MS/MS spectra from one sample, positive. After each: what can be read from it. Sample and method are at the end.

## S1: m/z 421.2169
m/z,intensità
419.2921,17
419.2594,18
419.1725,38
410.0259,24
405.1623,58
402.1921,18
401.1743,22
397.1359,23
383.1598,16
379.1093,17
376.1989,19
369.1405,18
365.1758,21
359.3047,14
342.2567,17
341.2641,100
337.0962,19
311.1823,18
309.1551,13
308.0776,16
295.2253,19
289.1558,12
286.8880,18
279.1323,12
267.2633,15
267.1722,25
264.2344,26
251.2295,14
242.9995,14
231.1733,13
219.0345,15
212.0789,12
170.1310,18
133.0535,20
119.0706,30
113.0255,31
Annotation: Mass differences fit CH3NO to 376.1989, SO3 to 341.2641. RT 6.2 min.

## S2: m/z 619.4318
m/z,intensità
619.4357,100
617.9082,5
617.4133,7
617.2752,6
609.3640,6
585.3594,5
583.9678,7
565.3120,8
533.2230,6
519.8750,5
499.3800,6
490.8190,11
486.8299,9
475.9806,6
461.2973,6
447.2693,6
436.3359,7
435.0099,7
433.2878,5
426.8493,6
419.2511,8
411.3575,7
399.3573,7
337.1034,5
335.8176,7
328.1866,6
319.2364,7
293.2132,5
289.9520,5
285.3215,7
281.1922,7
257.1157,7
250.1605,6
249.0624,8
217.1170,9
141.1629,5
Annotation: Ion formula probably C31H64NaO10+. This ion alone may not settle the call. RT 6.6 min.

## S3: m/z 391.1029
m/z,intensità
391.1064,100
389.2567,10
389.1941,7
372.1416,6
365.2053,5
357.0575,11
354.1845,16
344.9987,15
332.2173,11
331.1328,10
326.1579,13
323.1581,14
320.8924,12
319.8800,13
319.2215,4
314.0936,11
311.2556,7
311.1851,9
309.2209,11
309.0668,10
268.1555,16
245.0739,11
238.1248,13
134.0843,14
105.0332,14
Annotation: Composition C21H21NaO4P+; not identified further. This ion alone may not settle the call. RT 6.6 min.

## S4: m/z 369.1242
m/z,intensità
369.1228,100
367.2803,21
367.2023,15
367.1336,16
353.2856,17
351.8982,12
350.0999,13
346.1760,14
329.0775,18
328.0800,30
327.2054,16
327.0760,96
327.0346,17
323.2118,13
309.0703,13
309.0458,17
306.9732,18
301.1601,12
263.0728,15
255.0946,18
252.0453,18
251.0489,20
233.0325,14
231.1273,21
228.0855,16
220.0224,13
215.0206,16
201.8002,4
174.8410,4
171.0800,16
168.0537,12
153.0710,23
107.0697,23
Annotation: Likely 2-Isopropylphenyl diphenyl phosphate, CC(C)c1ccccc1OP(=O)(Oc1ccccc1)Oc1ccccc1 or a close isomer (C21H21O4P, [M+H]+). RT 6.6 min.

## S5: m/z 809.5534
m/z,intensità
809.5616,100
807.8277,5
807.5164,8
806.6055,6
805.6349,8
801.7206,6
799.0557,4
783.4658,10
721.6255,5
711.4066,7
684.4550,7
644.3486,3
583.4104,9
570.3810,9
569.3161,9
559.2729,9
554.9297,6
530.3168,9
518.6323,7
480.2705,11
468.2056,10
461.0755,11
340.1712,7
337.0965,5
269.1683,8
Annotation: Ion formula probably C40H82NaO14+. This ion alone may not settle the call. RT 7.2 min.

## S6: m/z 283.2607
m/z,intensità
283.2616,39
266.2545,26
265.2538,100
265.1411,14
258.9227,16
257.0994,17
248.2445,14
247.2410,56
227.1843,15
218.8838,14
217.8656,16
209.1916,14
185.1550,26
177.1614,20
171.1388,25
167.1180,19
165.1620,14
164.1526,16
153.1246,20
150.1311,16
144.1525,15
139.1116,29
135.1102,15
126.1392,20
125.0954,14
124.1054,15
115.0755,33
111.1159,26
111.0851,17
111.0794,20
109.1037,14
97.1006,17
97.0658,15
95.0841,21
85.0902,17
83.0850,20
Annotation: Ion formula probably C18H35O2+. RT 7.7 min.
Peak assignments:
- 283.2616 precursor
- 265.2538 C18H33O+ loss of H2O
- 247.2410 C18H31+ loss of 2 H2O
- 209.1916 C14H25O+ loss of C4H10O
- 185.1550 C11H21O2+ loss of C7H14
- 171.1388 C10H19O2+ loss of C8H16
- 165.1620 C12H21+ loss of C6H14O2
- 139.1116 C9H15O+ loss of C9H20O
- 125.0954 C8H13O+ loss of C10H22O
- 115.0755 C6H11O2+ loss of C12H24
- 111.1159 C8H15+ loss of C10H20O2
- 111.0794 C7H11O+ loss of C11H24O
- 97.1006 C7H13+ loss of C11H22O2
- 97.0658 C6H9O+ loss of C12H26O
- 95.0841 C7H11+ loss of C11H24O2
- 83.0850 C6H11+

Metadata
Sample origin: Homo sapiens
Mass spectrometer: maXis
This injection: material: skin swab, lower back; time: Week 5; clinical group: healthy; method: reverse phase C18, positive ESI, Maxis Impact II
Data set: Lululemon clothes study
Keywords: clothes, beauty
Repository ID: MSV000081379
